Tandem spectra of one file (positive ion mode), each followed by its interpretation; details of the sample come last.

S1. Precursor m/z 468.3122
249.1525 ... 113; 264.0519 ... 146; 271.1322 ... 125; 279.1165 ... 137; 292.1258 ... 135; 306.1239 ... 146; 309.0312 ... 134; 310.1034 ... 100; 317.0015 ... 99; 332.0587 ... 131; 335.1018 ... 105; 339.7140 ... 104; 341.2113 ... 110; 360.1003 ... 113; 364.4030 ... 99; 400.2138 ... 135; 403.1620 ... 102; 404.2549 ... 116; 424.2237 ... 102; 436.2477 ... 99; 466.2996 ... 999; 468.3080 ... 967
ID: Best ion formula, uncertain: C29H42NO4+. This scan alone may not settle the call. Observed at 3.5 min.

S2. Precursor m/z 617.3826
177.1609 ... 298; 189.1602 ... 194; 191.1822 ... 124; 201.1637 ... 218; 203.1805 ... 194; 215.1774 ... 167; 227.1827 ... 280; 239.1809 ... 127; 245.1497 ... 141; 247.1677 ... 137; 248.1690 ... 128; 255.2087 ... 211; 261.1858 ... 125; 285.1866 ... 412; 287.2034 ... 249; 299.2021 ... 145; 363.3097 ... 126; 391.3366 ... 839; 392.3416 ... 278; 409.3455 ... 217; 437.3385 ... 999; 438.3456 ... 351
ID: Best ion formula, uncertain: C39H53O6+. Another ion of the same compound would help confirm this. Observed at 6.5 min.

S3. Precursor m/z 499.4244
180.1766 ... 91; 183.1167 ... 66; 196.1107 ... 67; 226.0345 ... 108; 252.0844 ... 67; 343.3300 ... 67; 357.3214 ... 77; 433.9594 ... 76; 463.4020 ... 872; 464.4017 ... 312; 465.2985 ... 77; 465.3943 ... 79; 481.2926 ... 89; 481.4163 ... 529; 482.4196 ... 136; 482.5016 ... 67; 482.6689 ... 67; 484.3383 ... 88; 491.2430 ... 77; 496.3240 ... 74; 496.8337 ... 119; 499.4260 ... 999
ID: Best ion formula, uncertain: C32H55N2O2+. Observed at 7.4 min.
Assigned peaks: 499.4260 C32H55N2O2+ (precursor) | 481.4163 C32H53N2O+ | 463.4020 C32H51N2+ | 343.3300 C20H43N2O2+ | 183.1167 C14H15+

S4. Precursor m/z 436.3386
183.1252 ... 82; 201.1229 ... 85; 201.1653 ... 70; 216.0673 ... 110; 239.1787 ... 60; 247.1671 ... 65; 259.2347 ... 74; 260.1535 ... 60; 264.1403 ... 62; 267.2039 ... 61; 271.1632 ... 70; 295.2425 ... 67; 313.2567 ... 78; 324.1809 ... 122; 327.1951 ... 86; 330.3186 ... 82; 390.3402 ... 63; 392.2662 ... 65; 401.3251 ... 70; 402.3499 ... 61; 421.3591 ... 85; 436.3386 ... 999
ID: Best ion formula, uncertain: C24H47NNaO4+. Another ion of the same compound would help confirm this. Observed at 8.3 min.

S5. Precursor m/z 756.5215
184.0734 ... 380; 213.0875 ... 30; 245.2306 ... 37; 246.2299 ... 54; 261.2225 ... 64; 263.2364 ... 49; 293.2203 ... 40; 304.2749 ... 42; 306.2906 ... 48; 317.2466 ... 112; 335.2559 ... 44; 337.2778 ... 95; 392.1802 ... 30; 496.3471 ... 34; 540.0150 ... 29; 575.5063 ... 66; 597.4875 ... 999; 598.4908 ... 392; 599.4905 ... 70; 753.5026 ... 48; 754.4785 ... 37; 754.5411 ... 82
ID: A weak lead: PE 36:4;O, C41H74NO9P, [M+H]+. Observed at 8.6 min.
Assigned peaks: 317.2466 C21H33O2+ | 263.2364 C18H31O+ | 184.0734 C5H15NO4P+

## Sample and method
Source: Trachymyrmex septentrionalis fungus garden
Mass spectrometer: maXis
Method: C18 reversed phase, ESI, maXis Q-TOF
Extract: dichloromethane/methanol
Material: fungus garden
Title: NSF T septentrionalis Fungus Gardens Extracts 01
